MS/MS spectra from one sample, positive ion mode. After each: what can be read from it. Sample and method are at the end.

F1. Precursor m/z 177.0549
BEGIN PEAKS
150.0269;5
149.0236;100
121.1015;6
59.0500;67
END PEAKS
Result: No formula scored well. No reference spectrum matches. RT = 67.9 min

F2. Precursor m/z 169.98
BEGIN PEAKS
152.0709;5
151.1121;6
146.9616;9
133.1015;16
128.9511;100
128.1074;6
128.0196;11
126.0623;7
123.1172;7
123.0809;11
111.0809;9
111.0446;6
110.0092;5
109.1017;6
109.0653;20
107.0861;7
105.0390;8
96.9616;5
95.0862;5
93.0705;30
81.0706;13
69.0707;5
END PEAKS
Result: No formula scored well. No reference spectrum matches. RT = 68.2 min

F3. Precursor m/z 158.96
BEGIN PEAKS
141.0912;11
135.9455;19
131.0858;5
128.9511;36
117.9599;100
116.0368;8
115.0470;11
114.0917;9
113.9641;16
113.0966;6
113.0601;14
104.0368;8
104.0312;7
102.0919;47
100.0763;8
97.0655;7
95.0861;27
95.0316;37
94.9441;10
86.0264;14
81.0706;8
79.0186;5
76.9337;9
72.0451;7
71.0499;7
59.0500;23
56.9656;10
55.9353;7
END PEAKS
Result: No formula scored well. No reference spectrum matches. RT = 68.3 min

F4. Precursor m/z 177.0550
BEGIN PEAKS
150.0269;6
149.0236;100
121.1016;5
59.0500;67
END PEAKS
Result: No formula scored well. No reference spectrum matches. RT = 68.3 min

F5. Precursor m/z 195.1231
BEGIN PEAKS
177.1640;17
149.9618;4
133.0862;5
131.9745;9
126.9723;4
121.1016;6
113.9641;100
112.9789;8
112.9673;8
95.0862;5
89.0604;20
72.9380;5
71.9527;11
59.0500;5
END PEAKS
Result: Likely inorganic or metal-containing ion. (p = 0.80). RT = 68.3 min

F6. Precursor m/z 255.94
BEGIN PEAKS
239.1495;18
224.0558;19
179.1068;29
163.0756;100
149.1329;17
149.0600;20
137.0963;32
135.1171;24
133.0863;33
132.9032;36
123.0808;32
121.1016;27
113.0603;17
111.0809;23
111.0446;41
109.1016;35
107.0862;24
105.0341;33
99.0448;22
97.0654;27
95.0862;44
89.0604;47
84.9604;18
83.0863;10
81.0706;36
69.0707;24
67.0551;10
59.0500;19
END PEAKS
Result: No formula scored well. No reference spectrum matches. RT = 68.3 min

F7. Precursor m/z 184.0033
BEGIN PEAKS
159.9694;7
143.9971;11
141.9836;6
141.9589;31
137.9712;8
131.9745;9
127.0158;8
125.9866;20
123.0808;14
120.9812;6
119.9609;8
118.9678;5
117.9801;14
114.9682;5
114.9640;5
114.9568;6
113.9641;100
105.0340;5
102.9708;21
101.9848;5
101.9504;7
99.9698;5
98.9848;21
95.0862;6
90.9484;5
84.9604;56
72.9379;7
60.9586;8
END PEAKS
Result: Likely inorganic or metal-containing ion. (p = 0.80). RT = 68.4 min

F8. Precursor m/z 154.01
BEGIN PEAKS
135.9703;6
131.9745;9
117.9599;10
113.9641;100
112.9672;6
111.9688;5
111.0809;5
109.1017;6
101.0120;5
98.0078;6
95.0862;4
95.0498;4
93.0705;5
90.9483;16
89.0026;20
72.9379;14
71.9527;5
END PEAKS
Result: No formula scored well. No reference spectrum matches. RT = 68.6 min

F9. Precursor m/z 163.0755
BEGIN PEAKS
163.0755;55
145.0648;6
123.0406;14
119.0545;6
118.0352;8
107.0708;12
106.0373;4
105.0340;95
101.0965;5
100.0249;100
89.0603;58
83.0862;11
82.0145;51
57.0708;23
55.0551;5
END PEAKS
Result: By mass alone: 145.0648 C10H9O+, 101.0965 C6H13O+, 89.0603 C4H9O2+. No formula scored well. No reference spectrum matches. RT = 68.7 min

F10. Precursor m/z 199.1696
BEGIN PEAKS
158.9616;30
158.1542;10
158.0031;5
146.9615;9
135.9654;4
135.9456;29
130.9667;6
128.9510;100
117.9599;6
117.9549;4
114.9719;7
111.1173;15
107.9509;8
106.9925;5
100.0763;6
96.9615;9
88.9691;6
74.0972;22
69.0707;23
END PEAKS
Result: By mass alone: 158.1542 C9H20NO+, 111.1173 C8H15+. No formula scored well. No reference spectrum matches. RT = 68.9 min

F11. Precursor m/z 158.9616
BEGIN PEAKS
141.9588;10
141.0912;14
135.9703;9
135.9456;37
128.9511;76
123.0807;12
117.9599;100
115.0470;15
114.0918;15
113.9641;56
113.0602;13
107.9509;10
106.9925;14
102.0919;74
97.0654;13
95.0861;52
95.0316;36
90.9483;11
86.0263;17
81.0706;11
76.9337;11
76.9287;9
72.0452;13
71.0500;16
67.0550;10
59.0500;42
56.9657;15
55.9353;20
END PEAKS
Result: No formula scored well. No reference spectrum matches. RT = 68.9 min

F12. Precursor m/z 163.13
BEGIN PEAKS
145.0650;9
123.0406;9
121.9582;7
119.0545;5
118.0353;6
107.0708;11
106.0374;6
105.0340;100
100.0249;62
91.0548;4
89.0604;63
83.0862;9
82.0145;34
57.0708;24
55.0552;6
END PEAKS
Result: No formula scored well. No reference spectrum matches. RT = 69.3 min

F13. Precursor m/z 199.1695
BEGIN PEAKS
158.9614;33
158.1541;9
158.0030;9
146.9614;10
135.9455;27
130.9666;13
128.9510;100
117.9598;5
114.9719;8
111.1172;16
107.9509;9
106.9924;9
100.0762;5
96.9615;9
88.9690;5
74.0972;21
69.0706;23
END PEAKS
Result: By mass alone: 158.1541 C9H20NO+, 111.1172 C8H15+. No formula scored well. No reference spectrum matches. RT = 69.3 min

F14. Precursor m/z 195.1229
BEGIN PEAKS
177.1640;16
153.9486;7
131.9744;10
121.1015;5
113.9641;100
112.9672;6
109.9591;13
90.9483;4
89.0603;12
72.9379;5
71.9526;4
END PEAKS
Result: Likely inorganic or metal-containing ion. (p = 0.80). RT = 69.4 min

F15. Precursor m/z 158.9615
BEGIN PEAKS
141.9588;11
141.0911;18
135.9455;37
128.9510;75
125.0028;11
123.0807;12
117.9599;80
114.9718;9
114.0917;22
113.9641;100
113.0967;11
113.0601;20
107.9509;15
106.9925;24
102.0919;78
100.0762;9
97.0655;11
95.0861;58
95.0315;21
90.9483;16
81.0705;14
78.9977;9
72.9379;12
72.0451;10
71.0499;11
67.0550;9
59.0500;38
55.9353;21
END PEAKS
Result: No formula scored well. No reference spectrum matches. RT = 69.6 min

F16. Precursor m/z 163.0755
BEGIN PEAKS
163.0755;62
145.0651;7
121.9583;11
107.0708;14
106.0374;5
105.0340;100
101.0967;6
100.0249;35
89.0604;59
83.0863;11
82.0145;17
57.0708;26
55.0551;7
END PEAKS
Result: By mass alone: 101.0967 C6H13O+. No formula scored well. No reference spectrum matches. RT = 69.7 min

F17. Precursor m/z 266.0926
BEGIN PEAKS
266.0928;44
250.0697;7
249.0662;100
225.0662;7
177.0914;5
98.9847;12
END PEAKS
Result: Likely metal adduct ion. (p = 0.55). RT = 69.9 min

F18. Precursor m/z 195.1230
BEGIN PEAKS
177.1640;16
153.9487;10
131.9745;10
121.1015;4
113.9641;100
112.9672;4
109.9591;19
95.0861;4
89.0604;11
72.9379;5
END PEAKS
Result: Likely inorganic or metal-containing ion. (p = 0.80). RT = 69.9 min

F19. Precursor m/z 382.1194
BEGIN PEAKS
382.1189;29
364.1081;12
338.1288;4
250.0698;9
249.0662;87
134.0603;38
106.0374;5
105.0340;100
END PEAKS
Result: No formula scored well. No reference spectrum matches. RT = 70.0 min

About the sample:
Organism: Aspergillus terreus
Instrument: Q Exactive
Study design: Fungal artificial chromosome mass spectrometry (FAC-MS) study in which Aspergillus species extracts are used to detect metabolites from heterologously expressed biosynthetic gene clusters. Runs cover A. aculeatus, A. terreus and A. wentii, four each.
Dataset: FAC-MS A terreus
Tags: FAC-MS
